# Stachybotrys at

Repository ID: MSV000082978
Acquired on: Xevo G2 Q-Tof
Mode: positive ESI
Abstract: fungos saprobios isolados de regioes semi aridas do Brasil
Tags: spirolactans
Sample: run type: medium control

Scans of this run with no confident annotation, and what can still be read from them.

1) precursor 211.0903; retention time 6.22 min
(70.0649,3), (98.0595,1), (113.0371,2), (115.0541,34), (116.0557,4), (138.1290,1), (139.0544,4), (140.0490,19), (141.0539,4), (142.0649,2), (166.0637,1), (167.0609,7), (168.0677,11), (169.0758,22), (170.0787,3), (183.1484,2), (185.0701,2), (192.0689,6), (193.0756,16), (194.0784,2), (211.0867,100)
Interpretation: [M+H]+ of C13H10N2O; a weak lead is 1-acetyl beta carboline, CC(=O)c1nccc2c1[nH]c1ccccc12 or something close to it.
Candidates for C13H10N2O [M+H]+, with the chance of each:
- 1-acetyl beta carboline, CC(=O)c1nccc2c1[nH]c1ccccc12 0.48
- 1-(1H-perimidin-2-yl)ethanone, CC(=O)C1=Nc2cccc3cccc(c23)N1 0.06
- 1-(9H-pyrido[3,4-b]indol-4-yl)ethanone, CC(=O)c1cncc2[nH]c3ccccc3c12 0.03
- other 0.43
Fragment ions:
- 211.0867 precursor
- 193.0756 C13H9N2+ loss of H2O
- 192.0689 C13H8N2+•
- 185.0701 C11H9N2O+ loss of C2H2
- 169.0758 C11H9N2+ loss of C2H2O
- 168.0677 C11H8N2+•
- 167.0609 C11H7N2+ loss of C2H4O
- 142.0649 C10H8N+ loss of C3H3NO
- 140.0490 C10H6N+ loss of C3H5NO
- 139.0544 C11H7+ loss of C2H4N2O
- 115.0541 C9H7+ loss of C4H4N2O

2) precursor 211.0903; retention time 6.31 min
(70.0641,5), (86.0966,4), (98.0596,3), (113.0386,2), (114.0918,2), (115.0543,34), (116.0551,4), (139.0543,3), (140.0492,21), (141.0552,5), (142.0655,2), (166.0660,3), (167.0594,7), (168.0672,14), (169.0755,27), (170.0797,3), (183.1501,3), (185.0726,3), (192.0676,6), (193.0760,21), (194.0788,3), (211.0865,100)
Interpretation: [M+H]+ of C13H10N2O; a weak lead is 1-acetyl beta carboline, CC(=O)c1nccc2c1[nH]c1ccccc12 or something close to it.
Candidates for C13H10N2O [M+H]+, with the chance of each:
- 1-acetyl beta carboline, CC(=O)c1nccc2c1[nH]c1ccccc12 0.47
- 1-(1H-perimidin-2-yl)ethanone, CC(=O)C1=Nc2cccc3cccc(c23)N1 0.06
- 1-(9H-pyrido[3,4-b]indol-4-yl)ethanone, CC(=O)c1cncc2[nH]c3ccccc3c12 0.03
- other 0.44
Fragment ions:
- 211.0865 precursor
- 193.0760 C13H9N2+ loss of H2O
- 192.0676 C13H8N2+•
- 169.0755 C11H9N2+ loss of C2H2O
- 168.0672 C11H8N2+•
- 167.0594 C11H7N2+ loss of C2H4O
- 142.0655 C10H8N+ loss of C3H3NO
- 140.0492 C10H6N+ loss of C3H5NO
- 139.0543 C11H7+ loss of C2H4N2O
- 115.0543 C9H7+ loss of C4H4N2O
- 113.0386 C9H5+ loss of C4H6N2O

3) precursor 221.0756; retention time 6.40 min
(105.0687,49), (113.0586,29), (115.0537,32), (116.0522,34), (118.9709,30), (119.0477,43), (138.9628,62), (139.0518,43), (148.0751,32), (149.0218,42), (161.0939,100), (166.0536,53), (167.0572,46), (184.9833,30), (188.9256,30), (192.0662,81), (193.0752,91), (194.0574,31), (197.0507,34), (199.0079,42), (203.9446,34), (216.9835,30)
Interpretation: By mass alone: 115.0537 C9H7+.

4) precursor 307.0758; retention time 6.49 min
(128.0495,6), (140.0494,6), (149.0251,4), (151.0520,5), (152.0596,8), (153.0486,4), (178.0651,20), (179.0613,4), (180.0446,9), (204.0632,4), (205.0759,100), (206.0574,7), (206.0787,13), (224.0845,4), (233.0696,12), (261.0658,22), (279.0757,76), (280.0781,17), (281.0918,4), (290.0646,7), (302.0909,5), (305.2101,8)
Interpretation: Likely formula C17H10N2O4 ([M+H]+, ion C17H11N2O4+).
Candidates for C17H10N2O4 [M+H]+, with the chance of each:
- O=C(O)c1cc2c([nH]c3ccccc32)c(C(=O)c2ccco2)n1 (in silico) 0.09
- 2,3-bis(furan-2-yl)quinoxaline-6-carboxylic acid, O=C(O)c1ccc2nc(-c3ccco3)c(-c3ccco3)nc2c1 0.04
- other 0.87
Fragment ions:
- 279.0757 C16H11N2O3+ loss of CO
- 261.0658 C16H9N2O2+ loss of CH2O2
- 233.0696 C15H9N2O+ loss of C2H2O3
- 205.0759 C14H9N2+
- 178.0651 C13H8N+
- 140.0494 C10H6N+
- 128.0495 C9H6N+

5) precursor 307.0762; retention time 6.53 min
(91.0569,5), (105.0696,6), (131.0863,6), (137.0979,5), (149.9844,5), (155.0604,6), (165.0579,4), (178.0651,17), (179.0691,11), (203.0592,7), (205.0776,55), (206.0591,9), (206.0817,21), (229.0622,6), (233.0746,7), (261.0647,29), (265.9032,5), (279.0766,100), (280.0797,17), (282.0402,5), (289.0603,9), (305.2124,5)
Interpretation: Neutral losses: CO to 279.0766. By mass alone: 131.0863 C10H11+, 105.0696 C8H9+.

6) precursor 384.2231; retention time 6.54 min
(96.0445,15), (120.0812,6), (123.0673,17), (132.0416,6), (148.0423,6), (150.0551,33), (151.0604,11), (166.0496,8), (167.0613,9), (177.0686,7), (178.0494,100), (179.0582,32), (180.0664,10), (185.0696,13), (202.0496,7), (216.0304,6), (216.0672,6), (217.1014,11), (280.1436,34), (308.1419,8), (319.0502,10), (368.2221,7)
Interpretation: Tentative composition C23H30NO4+. This scan alone may not settle the call.
Fragment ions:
- 280.1436 C19H20O2+•
- 202.0496 C11H8NO3+
- 180.0664 C9H10NO3+
- 179.0582 C9H9NO3+•
- 178.0494 C9H8NO3+
- 177.0686 C14H9+
- 166.0496 C8H8NO3+
- 150.0551 C8H8NO2+
- 123.0673 C7H9NO+•
- 120.0812 C8H10N+
- 96.0445 C5H6NO+

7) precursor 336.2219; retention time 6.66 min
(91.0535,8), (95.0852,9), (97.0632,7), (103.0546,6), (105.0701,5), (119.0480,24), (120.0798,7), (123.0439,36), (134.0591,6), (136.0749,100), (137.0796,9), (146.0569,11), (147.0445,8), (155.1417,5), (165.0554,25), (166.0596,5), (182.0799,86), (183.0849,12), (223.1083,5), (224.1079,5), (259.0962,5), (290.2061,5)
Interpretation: Likely C10:0 N-Acyl Tyrosine, CCCCCCCCCC(=O)NC(Cc1ccc(O)cc1)C(=O)O (C19H29NO4, [M+H]+).
Candidates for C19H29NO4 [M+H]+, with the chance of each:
- C10:0 N-Acyl Tyrosine, CCCCCCCCCC(=O)NC(Cc1ccc(O)cc1)C(=O)O 0.74
- other 0.26
Fragment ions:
- 182.0799 C9H12NO3+ from *NC(Cc1ccc(O)cc1)C(=O)O
- 165.0554 C9H9O3+ from *C(Cc1ccc(O)cc1)C(=O)O
- 155.1417 C10H19O+ from *C(=O)CCCCCCCCC
- 147.0445 C9H7O2+
- 136.0749 C8H10NO+ tyrosine immonium
- 134.0591 C8H8NO+
- 123.0439 C7H7O2+
- 120.0798 C8H10N+ phenylalanine immonium
- 119.0480 C8H7O+
- 105.0701 C8H9+
- 103.0546 C8H7+
- 95.0852 C7H11+
- 91.0535 C7H7+ benzyl/tropylium

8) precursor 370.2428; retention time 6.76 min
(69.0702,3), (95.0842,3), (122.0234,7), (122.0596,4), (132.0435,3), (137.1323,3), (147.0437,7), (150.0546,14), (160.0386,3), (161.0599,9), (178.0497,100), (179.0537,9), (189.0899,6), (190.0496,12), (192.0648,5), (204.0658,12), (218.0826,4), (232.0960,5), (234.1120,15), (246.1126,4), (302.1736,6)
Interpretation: [M+H]+ of C23H31NO3; a weak lead is Chartarutine B, CC(C)=CCCC(C)=CCCC(C)=CCc1c(O)cc2c(c1O)CNC2=O or something close to it. Likely class: Prenol lipids.
Candidates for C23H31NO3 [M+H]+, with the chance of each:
- Chartarutine B, CC(C)=CCCC(C)=CCCC(C)=CCc1c(O)cc2c(c1O)CNC2=O 0.23
- other 0.77
Fragment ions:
- 302.1736 C18H24NO3+ loss of C5H8
- 234.1120 C13H16NO3+
- 232.0960 C13H14NO3+
- 204.0658 C11H10NO3+
- 192.0648 C10H10NO3+
- 190.0496 C10H8NO3+
- 189.0899 C12H13O2+
- 178.0497 C9H8NO3+
- 161.0599 C10H9O2+
- 150.0546 C8H8NO2+
- 147.0437 C9H7O2+
- 122.0596 C7H8NO+
- 122.0234 C6H4NO2+

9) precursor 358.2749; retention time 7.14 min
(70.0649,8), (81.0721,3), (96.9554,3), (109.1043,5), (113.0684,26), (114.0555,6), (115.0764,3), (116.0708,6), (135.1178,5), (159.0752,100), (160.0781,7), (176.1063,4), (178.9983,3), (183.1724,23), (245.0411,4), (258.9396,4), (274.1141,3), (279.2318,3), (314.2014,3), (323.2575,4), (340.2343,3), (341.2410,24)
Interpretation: [M+H]+ of C18H35N3O4; a weak lead is Citrulline-C12:0, CCCCCCCCCCCC(=O)NC(CCCNC(N)=O)C(=O)O or something close to it. This structure is predicted, not taken from a compound database.
Candidates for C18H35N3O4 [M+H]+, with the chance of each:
- Citrulline-C12:0, CCCCCCCCCCCC(=O)NC(CCCNC(N)=O)C(=O)O (in silico) 0.89
- other 0.11
Fragment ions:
- 341.2410 C18H33N2O4+ loss of NH3
- 159.0752 C6H11N2O3+
- 116.0708 C5H10NO2+
- 114.0555 C5H8NO2+
- 70.0649 C4H8N+

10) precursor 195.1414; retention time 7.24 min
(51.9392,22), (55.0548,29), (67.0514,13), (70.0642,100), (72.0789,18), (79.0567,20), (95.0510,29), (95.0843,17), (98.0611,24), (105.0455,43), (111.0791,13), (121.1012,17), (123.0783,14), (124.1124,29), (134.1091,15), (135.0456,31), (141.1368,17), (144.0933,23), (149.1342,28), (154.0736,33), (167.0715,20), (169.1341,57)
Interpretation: Neutral losses: CH2O2 to 149.1342.

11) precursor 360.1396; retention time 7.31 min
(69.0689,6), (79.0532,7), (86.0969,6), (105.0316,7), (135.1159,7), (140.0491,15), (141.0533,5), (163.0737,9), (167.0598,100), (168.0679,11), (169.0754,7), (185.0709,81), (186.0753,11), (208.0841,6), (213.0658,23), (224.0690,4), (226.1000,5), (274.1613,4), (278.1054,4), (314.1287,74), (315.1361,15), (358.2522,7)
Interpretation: Likely O=C(NC(Cc1ccccc1)C(=O)O)c1nccc2c1[nH]c1ccccc12 (C21H17N3O3, [M+H]+).
Candidates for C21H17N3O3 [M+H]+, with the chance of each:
- O=C(NC(Cc1ccccc1)C(=O)O)c1nccc2c1[nH]c1ccccc12 0.70
- O=C(NC(Cc1ccccc1)C(=O)O)c1cc2c(cn1)[nH]c1ccccc12 0.06
- other 0.24
Fragment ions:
- 315.1361 C20H17N3O+•
- 314.1287 C20H16N3O+ loss of CH2O2
- 213.0658 C12H9N2O2+
- 185.0709 C11H9N2O+
- 169.0754 C11H9N2+ from *c1nccc2c1[nH]c1ccccc12
- 168.0679 C11H8N2+•
- 167.0598 C11H7N2+ from *c1nccc2c1[nH]c1ccccc12
- 140.0491 C10H6N+
- 79.0532 C6H7+ from *c1ccccc1
- 69.0689 C5H9+

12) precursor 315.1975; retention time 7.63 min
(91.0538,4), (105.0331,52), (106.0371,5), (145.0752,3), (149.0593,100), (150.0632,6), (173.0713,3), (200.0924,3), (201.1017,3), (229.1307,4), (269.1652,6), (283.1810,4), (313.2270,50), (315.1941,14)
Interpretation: Tentative composition C18H28NaO3+. This ion alone may not settle the call.
Fragment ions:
- 315.1941 precursor
- 149.0593 C9H9O2+
- 105.0331 C7H5O+
- 91.0538 C7H7+

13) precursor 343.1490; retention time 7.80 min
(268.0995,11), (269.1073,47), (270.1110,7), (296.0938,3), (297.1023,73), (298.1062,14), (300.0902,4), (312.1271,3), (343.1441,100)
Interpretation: Likely formula C22H18N2O2 ([M+H]+, ion C22H19N2O2+).
Fragment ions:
- 343.1441 precursor
- 297.1023 C20H13N2O+ loss of C2H6O
- 269.1073 C19H13N2+ loss of C3H6O2
- 268.0995 C19H12N2+•

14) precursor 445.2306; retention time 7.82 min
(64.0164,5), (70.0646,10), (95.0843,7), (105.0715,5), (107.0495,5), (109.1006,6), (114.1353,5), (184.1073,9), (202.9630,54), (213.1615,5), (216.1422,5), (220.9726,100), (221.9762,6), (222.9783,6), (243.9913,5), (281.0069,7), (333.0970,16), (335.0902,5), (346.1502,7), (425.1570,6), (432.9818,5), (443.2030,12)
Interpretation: Tentative composition C20H38NaO7S+. This ion alone may not settle the call.
Fragment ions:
- 333.0970 C12H22NaO7S+
- 220.9726 C4H6NaO7S+
- 109.1006 C8H13+
- 107.0495 C7H7O+
- 95.0843 C7H11+

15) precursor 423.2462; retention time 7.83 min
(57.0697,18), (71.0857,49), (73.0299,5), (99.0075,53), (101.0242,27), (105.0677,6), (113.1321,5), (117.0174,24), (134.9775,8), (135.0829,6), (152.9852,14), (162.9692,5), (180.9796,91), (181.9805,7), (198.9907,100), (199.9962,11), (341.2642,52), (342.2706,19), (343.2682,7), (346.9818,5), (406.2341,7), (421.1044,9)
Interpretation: Likely formula C20H38O7S ([M+H]+, ion C20H39O7S+).
Candidates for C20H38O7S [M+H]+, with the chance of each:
- Docusate, CCCCC(CC)COC(=O)CC(C(=O)OCC(CC)CCCC)S(=O)(=O)O 0.30
- 1,4-dioctoxy-1,4-dioxobutane-2-sulfonic acid, CCCCCCCCOC(=O)CC(C(=O)OCCCCCCCC)S(=O)(=O)O 0.22
- 1,4-bis(3-ethylhexoxy)-1,4-dioxobutane-2-sulfonic acid, CCCC(CC)CCOC(=O)CC(C(=O)OCCC(CC)CCC)S(=O)(=O)O 0.05
- 1,4-di(octan-4-yloxy)-1,4-dioxobutane-2-sulfonic acid, CCCCC(CCC)OC(=O)CC(C(=O)OC(CCC)CCCC)S(=O)(=O)O 0.03
- 1,4-di(octan-3-yloxy)-1,4-dioxobutane-2-sulfonic acid, CCCCCC(CC)OC(=O)CC(C(=O)OC(CC)CCCCC)S(=O)(=O)O 0.03
- other 0.37
Fragment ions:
- 198.9907 C4H7O7S+
- 180.9796 C4H5O6S+
- 162.9692 C4H3O5S+
- 152.9852 C3H5O5S+
- 135.0829 C6H15OS+
- 117.0174 C4H5O4+
- 113.1321 C8H17+
- 101.0242 C4H5O3+
- 99.0075 C4H3O3+
- 71.0857 C5H11+
- 57.0697 C4H9+

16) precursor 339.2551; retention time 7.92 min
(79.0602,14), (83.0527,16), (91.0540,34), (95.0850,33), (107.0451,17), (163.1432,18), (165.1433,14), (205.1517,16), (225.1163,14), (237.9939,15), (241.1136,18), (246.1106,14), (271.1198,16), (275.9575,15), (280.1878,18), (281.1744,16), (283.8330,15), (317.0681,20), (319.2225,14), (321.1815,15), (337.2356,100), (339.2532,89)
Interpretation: Tentative composition C20H35O4+.

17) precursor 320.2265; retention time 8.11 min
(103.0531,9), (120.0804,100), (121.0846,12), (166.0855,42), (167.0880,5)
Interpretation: Likely Phe-C10:0, CCCCCCCCCC(=O)NC(Cc1ccccc1)C(=O)O (C19H29NO3, [M+H]+). Likely class: Carboxylic acids and derivatives.
Candidates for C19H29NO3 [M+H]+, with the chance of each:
- Phe-C10:0, CCCCCCCCCC(=O)NC(Cc1ccccc1)C(=O)O 0.78
- other 0.22
Fragment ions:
- 166.0855 C9H12NO2+ from *NC(Cc1ccccc1)C(=O)O
- 120.0804 C8H10N+ phenylalanine immonium
- 103.0531 C8H7+

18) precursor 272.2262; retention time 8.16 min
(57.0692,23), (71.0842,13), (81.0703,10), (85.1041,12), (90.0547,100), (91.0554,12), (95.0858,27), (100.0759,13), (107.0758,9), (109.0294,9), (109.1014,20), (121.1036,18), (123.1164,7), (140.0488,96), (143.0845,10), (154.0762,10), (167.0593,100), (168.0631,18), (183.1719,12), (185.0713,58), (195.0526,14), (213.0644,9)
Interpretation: Tentative composition C15H30NO3+.

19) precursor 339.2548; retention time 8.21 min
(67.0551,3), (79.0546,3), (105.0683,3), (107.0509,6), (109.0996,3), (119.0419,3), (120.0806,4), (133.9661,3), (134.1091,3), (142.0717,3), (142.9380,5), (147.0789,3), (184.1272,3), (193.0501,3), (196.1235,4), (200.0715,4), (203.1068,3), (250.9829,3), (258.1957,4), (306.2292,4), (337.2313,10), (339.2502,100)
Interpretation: By mass alone: 120.0806 C8H10N+, 79.0546 C6H7+, 67.0551 C5H7+.

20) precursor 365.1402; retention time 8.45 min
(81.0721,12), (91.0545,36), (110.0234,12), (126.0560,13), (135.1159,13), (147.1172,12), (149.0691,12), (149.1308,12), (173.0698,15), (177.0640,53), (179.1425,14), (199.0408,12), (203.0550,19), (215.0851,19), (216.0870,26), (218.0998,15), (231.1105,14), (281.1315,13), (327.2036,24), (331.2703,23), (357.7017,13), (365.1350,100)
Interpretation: By mass alone: 147.1172 C11H15+, 135.1159 C10H15+, 110.0234 C5H4NO2+, 91.0545 C7H7+.

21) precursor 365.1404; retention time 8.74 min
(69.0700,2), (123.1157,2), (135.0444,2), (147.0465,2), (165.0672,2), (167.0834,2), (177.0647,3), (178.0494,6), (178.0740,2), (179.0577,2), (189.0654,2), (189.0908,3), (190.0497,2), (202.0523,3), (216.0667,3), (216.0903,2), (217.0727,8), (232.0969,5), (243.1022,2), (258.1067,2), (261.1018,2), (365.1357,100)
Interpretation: Tentative composition C20H22NaO5+. This ion alone may not settle the call.

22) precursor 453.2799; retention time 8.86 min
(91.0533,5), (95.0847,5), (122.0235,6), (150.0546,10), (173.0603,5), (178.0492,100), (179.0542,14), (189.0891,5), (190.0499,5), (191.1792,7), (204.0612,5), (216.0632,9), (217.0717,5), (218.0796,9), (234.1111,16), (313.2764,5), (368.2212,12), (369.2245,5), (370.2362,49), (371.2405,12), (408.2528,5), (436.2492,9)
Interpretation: Tentative composition C27H37N2O4+.
Fragment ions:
- 436.2492 C27H34NO4+ loss of NH3
- 408.2528 C26H34NO3+ loss of CH3NO
- 370.2362 C23H32NO3+ loss of C4H5NO
- 368.2212 C23H30NO3+ loss of C4H7NO
- 234.1111 C13H16NO3+
- 218.0796 C12H12NO3+
- 191.1792 C14H23+
- 190.0499 C10H8NO3+
- 178.0492 C9H8NO3+
- 173.0603 C11H9O2+
- 150.0546 C8H8NO2+
- 122.0235 C6H4NO2+
- 95.0847 C7H11+
- 91.0533 C7H7+
